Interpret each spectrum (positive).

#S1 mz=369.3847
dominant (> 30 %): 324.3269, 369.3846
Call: Likely Stearamidopropyl dimethylamine, CCCCCCCCCCCCCCCCCC(=O)NCCCN(C)C or a close isomer (C23H48N2O, [M+H]+). Likely class: Fatty Acyls. (p = 0.81). RT 10.8 min.
Possible structures for C23H48N2O [M+H]+ (probability): Stearamidopropyl dimethylamine, CCCCCCCCCCCCCCCCCC(=O)NCCCN(C)C: 81% | other: 19%

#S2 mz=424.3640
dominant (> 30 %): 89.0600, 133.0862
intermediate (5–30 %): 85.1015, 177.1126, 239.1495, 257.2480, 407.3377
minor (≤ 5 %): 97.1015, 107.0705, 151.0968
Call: Likely Laureth-5, CCCCCCCCCCCCOCCOCCOCCOCCOCCO or a close isomer (C22H46O6, [M+NH4]+). Likely class: Organooxygen compounds. (p = 0.82). RT 10.9 min.
Possible structures for C22H46O6 [M+NH4]+ (probability): Laureth-5, CCCCCCCCCCCCOCCOCCOCCOCCOCCO: 82% | other: 18%

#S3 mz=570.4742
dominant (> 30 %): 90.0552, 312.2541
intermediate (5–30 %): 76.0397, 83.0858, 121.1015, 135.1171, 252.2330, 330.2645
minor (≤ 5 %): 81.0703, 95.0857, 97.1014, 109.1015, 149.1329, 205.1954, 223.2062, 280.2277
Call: C33H64NO6+; most likely C33H63NO6 as [M+H]+. No structure assigned. Likely class: Carboxylic acids and derivatives. (p = 0.85). RT 10.8 min.
Possible structures for C33H63NO6 [M+H]+ (probability): COC(=O)CNC(=O)CC(CCCCCCCCCC(C)C)OC(=O)CC(O)CCCCCCCCCC(C)C (in silico): 14% | CC(C)CCCCCCCCCCC(CC(=O)NCC(=O)O)OC(=O)CC(O)CCCCCCCCCC(C)C (in silico): 3% | other: 83%

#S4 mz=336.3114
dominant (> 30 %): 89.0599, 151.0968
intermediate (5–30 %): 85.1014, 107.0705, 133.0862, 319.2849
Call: Likely Triethylene Glycol Monododecyl Ether, CCCCCCCCCCCCOCCOCCOCCO or a close isomer (C18H38O4, [M+NH4]+). Likely class: Organooxygen compounds. (p = 0.72). RT 10.9 min.
Possible structures for C18H38O4 [M+NH4]+ (probability): Triethylene Glycol Monododecyl Ether, CCCCCCCCCCCCOCCOCCOCCO: 72% | 2-[2-[2-(10-methylundecoxy)ethoxy]ethoxy]ethanol, CC(C)CCCCCCCCCOCCOCCOCCO: 6% | 2-[2-[2-(3-methylundecoxy)ethoxy]ethoxy]ethanol, CCCCCCCCC(C)CCOCCOCCOCCO: 5% | 2-[2-[2-(9-methylundecoxy)ethoxy]ethoxy]ethanol, CCC(C)CCCCCCCCOCCOCCOCCO: 4% | 2-[2-[2-(5-methylundecoxy)ethoxy]ethoxy]ethanol, CCCCCCC(C)CCCCOCCOCCOCCO: 3% | other: 10%

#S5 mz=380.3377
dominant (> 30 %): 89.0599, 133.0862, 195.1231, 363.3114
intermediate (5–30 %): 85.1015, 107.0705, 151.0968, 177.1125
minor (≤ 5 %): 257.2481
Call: Likely 3,6,9,12-Tetraoxatetracosan-1-ol, CCCCCCCCCCCCOCCOCCOCCOCCO or a close isomer (C20H42O5, [M+NH4]+). Likely class: Organooxygen compounds. (p = 0.83). RT 10.9 min.
Possible structures for C20H42O5 [M+NH4]+ (probability): 3,6,9,12-Tetraoxatetracosan-1-ol, CCCCCCCCCCCCOCCOCCOCCOCCO: 83% | 2-[2-[2-[2-(3-methylundecoxy)ethoxy]ethoxy]ethoxy]ethanol, CCCCCCCCC(C)CCOCCOCCOCCOCCO: 6% | other: 11%

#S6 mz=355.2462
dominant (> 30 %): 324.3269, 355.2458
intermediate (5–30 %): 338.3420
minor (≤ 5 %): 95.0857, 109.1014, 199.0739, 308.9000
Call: Composition C18H36NaO5+; not identified further. This ion alone may not settle the call. RT 10.8 min.

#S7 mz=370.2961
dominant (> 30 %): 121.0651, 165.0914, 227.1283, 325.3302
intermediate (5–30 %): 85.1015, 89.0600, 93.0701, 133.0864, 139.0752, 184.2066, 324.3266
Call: C21H40NO4+; most likely C21H36O4 as [M+NH4]+. No structure assigned. Likely class: Phenol ethers. This scan alone may not settle the call. (p = 0.89). RT 10.7 min.
Possible structures for C21H36O4 [M+NH4]+ (probability): CCCCCCC(C)(C)c1ccc(OCCOCCOCCO)cc1: 24% | other: 76%

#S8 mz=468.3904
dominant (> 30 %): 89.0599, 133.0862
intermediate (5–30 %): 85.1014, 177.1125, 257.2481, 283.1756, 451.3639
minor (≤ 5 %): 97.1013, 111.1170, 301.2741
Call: C24H54NO7+; most likely C24H50O7 as [M+NH4]+. No structure assigned. Likely class: Organooxygen compounds. (p = 0.82). RT 10.9 min.
Possible structures for C24H50O7 [M+NH4]+ (probability): Hexaethylene glycol monododecyl ether, CCCCCCCCCCCCOCCOCCOCCOCCOCCOCCO: 38% | CCCCCCCCCCC(C)OCCOCCOCCOCCOCCOCCO (in silico): 5% | other: 57%

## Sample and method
Source given for the study: environmental samples
Mass spectrometer: Q Exactive
Material: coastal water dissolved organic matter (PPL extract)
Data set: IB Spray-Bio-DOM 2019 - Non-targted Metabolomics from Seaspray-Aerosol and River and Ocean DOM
